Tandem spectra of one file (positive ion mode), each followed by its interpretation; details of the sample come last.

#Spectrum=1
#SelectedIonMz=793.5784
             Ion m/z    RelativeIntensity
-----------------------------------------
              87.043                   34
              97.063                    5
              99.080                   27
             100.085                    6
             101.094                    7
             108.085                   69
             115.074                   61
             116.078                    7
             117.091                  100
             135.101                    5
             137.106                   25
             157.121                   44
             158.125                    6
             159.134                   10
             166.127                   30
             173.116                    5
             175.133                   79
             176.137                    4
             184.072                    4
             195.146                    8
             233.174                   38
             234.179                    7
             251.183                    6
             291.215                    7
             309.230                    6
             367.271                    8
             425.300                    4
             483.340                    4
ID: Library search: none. No formula scored well. By mass alone: 137.106 C8H13N2+, 87.043 C4H7O2+. Elutes at 594 s.

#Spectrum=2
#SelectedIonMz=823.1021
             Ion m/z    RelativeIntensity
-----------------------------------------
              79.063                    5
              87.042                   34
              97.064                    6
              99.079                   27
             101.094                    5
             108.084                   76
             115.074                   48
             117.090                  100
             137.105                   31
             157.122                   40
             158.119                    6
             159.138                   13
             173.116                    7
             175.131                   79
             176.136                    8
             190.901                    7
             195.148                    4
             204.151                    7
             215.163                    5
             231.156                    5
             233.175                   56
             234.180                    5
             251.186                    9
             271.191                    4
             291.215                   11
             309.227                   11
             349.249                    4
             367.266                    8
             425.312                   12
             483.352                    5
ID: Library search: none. No formula scored well. By mass alone: 159.138 C9H19O2+, 87.042 C4H7O2+. Elutes at 606 s.

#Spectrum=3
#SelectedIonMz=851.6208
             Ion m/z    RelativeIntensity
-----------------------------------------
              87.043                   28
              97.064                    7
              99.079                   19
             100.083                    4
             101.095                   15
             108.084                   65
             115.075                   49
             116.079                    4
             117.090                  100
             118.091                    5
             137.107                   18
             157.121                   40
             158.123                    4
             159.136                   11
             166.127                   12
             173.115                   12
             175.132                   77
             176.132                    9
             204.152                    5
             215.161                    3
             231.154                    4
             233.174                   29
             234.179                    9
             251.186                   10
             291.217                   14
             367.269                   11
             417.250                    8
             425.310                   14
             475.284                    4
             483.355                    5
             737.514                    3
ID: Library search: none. No formula scored well. By mass alone: 137.107 C8H13N2+, 87.043 C4H7O2+. Elutes at 620 s.

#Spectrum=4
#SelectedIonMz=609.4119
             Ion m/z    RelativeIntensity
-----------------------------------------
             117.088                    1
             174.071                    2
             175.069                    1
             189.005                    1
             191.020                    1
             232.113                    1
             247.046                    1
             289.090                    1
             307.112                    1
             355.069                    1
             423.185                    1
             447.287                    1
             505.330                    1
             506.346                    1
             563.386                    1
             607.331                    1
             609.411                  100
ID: Likely siloxane background ion. This scan alone may not settle the call. (p = 0.93). Elutes at 633 s.

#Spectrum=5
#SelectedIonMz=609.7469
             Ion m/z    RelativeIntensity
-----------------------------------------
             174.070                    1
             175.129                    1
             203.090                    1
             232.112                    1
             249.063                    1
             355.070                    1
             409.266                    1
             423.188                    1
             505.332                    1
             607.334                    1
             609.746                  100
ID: Likely siloxane background ion. This scan alone may not settle the call. (p = 0.92). Elutes at 635 s.

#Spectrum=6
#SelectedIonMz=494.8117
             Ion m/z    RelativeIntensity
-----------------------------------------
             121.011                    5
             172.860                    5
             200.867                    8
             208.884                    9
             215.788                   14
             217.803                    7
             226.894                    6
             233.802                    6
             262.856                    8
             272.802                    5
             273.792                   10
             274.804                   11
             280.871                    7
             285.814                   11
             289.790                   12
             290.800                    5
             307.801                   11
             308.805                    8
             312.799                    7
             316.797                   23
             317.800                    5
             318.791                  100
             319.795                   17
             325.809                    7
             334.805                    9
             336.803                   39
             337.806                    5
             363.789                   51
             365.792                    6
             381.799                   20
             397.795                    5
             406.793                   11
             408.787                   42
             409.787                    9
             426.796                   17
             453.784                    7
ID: Likely inorganic or metal-containing ion. (p = 0.80). Elutes at 640 s.

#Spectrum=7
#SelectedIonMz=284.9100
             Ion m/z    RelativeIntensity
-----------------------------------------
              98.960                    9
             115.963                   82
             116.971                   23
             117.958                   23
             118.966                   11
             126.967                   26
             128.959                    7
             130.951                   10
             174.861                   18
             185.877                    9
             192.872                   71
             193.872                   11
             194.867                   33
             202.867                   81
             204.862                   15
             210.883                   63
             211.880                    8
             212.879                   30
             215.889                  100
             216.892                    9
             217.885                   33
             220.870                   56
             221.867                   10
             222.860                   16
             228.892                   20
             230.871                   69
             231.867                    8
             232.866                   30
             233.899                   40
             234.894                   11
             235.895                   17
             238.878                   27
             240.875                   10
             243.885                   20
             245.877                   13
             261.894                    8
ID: Likely inorganic or metal-containing ion. (p = 0.80). Elutes at 654 s.

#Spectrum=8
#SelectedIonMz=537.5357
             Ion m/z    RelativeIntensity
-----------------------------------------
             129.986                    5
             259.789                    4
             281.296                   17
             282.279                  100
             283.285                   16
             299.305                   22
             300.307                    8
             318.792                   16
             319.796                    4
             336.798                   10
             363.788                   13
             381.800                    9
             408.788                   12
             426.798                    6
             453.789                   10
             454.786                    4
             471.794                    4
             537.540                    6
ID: Tentatively N-[2-(hexadecanoylamino)ethyl]hexadecanamide, CCCCCCCCCCCCCCCC(=O)NCCNC(=O)CCCCCCCCCCCCCCC or a related isomer (C34H68N2O2, [M+H]+). Class: Fatty Acyls. (p = 0.65). Elutes at 686 s.
Assigned peaks: 282.279 C18H36NO+ | 299.305 C18H39N2O+
Chance of each structure for C34H68N2O2 [M+H]+: 65% N-[2-(hexadecanoylamino)ethyl]hexadecanamide, CCCCCCCCCCCCCCCC(=O)NCCNC(=O)CCCCCCCCCCCCCCC | 35% none of these

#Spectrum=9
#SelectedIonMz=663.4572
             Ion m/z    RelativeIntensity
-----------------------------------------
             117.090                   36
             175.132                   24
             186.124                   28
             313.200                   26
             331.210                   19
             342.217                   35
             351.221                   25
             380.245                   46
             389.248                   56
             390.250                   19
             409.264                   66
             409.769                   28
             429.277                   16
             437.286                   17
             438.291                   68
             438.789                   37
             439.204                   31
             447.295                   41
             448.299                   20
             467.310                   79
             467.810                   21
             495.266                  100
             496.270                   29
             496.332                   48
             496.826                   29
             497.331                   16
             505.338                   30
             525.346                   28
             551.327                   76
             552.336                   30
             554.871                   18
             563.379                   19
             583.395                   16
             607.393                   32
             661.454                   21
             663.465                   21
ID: Tentative composition C42H64O4P+. This scan alone may not settle the call. Elutes at 689 s.

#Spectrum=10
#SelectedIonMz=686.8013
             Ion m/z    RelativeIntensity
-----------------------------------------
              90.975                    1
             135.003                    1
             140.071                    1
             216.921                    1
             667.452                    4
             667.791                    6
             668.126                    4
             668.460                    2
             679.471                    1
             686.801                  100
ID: Likely inorganic or metal-containing ion. This scan alone may not settle the call. (p = 0.73). Elutes at 694 s.

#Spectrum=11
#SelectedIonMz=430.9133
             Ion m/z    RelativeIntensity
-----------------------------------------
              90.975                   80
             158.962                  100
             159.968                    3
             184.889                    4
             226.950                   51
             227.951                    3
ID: Reads as salt cluster ion (C6H6O12Na7+). (p = 0.84). Elutes at 728 s.

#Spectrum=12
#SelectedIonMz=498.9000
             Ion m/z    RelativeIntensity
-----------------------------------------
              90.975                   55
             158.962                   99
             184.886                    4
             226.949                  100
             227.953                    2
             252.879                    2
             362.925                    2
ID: Reads as salt cluster ion (C7H3O10F6Na6+). (p = 0.96). Elutes at 729 s.

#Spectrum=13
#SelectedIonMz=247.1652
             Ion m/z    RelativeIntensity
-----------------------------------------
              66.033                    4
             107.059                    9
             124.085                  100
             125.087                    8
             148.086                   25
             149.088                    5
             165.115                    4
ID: Tentative composition C12H19N6+. (p = 0.74). Elutes at 731 s.
Assigned peaks: 107.059 C6H7N2+ (C6H12N4 lost) | 124.085 C6H10N3+ (C6H9N3 lost) | 148.086 C8H10N3+ (C4H9N3 lost)

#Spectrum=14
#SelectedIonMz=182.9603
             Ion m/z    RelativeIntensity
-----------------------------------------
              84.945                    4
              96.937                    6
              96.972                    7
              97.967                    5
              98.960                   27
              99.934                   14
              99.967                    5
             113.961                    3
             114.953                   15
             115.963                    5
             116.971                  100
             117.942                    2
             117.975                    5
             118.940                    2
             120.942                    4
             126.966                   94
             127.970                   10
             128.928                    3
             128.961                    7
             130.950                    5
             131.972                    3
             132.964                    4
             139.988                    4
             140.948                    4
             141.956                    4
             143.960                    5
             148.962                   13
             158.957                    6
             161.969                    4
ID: Likely inorganic or metal-containing ion. (p = 0.80). Elutes at 732 s.

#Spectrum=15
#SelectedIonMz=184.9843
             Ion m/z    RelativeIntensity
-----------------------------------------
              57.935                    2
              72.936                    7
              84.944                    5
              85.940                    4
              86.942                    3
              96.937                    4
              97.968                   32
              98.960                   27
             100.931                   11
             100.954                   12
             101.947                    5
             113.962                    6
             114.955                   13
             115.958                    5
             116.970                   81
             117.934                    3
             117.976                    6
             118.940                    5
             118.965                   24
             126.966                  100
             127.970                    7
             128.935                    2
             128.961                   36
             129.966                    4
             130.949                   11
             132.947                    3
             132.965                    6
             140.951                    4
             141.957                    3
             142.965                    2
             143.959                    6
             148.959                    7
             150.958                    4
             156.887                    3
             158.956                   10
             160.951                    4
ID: Likely inorganic or metal-containing ion. (p = 0.80). Elutes at 733 s.

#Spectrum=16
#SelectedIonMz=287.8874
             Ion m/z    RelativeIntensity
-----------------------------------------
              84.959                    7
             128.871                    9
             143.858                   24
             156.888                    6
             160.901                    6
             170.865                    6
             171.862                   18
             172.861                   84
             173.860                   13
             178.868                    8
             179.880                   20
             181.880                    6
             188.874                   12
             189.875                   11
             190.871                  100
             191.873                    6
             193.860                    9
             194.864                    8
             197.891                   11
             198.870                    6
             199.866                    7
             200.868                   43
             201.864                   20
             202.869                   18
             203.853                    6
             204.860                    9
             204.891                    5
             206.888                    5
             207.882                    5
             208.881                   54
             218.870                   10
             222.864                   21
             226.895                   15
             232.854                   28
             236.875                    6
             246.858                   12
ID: Likely inorganic or metal-containing ion. (p = 0.80). Elutes at 740 s.

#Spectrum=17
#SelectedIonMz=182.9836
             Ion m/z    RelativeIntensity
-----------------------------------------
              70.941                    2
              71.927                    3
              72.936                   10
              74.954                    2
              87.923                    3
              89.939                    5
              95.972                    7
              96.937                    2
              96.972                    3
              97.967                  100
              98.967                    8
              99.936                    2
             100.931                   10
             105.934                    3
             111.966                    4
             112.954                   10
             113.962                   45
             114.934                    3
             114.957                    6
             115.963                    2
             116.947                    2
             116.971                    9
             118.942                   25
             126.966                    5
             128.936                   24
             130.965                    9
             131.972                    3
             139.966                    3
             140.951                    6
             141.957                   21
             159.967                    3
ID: Likely inorganic or metal-containing ion. (p = 0.80). Elutes at 743 s.

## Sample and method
Source: Homo sapiens
Acquired on: maXis
This injection: method: C18 RP-UHPLC, positive, Bruker maXis Impact; clinical group: pregnant; treatment: after probiotic supplement; material: vaginal swab
Dataset: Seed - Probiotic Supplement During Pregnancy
